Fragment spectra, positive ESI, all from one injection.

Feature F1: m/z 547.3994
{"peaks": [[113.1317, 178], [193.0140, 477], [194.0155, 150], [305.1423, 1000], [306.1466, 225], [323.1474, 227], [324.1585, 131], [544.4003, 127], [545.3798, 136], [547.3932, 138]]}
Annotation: C33H55O6+; most likely C33H54O6 as [M+H]+. No structure assigned. Retention 9.6 min.

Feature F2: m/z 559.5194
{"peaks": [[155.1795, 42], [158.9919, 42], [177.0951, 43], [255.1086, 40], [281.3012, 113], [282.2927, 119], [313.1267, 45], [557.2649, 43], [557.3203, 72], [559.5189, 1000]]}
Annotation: Tentative composition C34H68N2NaO2+. Another ion of the same compound would help confirm this. Retention 10.3 min.

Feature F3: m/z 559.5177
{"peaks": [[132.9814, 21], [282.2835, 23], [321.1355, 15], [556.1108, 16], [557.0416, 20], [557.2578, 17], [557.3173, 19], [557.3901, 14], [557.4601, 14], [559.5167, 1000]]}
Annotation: Tentative composition C34H68N2NaO2+. Another ion of the same compound would help confirm this. Retention 10.3 min.

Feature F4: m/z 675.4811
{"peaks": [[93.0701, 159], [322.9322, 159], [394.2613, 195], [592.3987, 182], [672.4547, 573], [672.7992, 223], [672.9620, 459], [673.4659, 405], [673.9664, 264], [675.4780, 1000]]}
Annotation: Tentative composition C38H68NaO8+. Retention 10.2 min.

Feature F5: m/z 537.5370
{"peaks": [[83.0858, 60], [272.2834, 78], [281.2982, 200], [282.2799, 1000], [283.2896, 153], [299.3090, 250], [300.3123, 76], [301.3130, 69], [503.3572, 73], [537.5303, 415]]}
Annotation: Tentative composition C34H69N2O2+. This scan alone may not settle the call. Confidence 0.87. Retention 10.3 min.
Structure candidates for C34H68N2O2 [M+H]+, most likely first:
- N-[2-(hexadecanoylamino)ethyl]hexadecanamide, CCCCCCCCCCCCCCCC(=O)NCCNC(=O)CCCCCCCCCCCCCCC, p=0.22
- 2-hexyl-N-[2-(2-hexyldecanoylamino)ethyl]decanamide, CCCCCCCCC(CCCCCC)C(=O)NCCNC(=O)C(CCCCCC)CCCCCCCC, p=0.05
- not listed, p=0.73

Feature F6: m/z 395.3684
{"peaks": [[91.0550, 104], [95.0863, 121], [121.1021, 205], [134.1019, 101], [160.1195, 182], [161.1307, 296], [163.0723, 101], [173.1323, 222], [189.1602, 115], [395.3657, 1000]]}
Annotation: Tentative composition C29H47+. This scan alone may not settle the call. Retention 9.1 min.

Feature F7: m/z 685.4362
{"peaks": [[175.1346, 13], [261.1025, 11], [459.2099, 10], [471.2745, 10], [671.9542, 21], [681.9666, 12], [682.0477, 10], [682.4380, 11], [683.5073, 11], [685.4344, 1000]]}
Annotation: Composition C42H63NaO4P+; not identified further. Another ion of the same compound would help confirm this. Retention 10.0 min.

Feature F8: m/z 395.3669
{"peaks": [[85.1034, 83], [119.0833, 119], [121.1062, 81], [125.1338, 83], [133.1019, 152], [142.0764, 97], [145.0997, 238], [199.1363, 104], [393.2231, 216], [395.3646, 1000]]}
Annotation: Composition C29H47+; not identified further. This scan alone may not settle the call. Retention 9.1 min.

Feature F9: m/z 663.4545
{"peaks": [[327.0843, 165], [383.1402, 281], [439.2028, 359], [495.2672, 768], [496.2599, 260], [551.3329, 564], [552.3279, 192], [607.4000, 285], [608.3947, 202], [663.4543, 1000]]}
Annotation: Composition C42H64O4P+; not identified further. This scan alone may not settle the call. Retention 10.0 min.

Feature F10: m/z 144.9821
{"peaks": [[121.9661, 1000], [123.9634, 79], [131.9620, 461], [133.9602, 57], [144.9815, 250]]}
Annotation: Reads as inorganic or metal-containing ion. Confidence 0.80. Retention 10.3 min.

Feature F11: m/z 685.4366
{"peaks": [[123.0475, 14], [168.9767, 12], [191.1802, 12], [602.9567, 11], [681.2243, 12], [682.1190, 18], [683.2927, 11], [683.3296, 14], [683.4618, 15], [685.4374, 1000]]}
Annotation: Composition C42H63NaO4P+; not identified further. Another ion of the same compound would help confirm this. Retention 10.0 min.

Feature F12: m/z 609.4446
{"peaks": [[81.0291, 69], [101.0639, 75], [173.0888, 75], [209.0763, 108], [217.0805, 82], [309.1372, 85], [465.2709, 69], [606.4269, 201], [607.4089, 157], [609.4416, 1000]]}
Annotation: Unassigned. Retention 10.3 min.

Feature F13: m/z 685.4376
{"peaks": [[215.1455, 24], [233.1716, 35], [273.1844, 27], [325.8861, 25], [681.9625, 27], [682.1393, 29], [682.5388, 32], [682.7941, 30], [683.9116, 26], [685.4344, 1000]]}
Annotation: Composition C42H63NaO4P+; not identified further. Another ion of the same compound would help confirm this. Retention 10.0 min.

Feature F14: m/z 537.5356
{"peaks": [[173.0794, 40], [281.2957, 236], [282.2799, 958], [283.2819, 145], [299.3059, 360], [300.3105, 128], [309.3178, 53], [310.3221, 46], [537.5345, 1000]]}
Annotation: [M+H]+ of C34H68N2O2; a weak lead is N-[2-(hexadecanoylamino)ethyl]hexadecanamide, CCCCCCCCCCCCCCCC(=O)NCCNC(=O)CCCCCCCCCCCCCCC or something close to it. This scan alone may not settle the call. Confidence 0.70. Retention 10.4 min.
Structure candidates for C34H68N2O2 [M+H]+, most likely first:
- N-[2-(hexadecanoylamino)ethyl]hexadecanamide, CCCCCCCCCCCCCCCC(=O)NCCNC(=O)CCCCCCCCCCCCCCC, p=0.70
- not listed, p=0.30

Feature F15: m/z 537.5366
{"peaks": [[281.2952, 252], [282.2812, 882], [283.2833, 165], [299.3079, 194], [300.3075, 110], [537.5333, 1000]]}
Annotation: Tentative composition C34H69N2O2+. This scan alone may not settle the call. Retention 10.4 min.
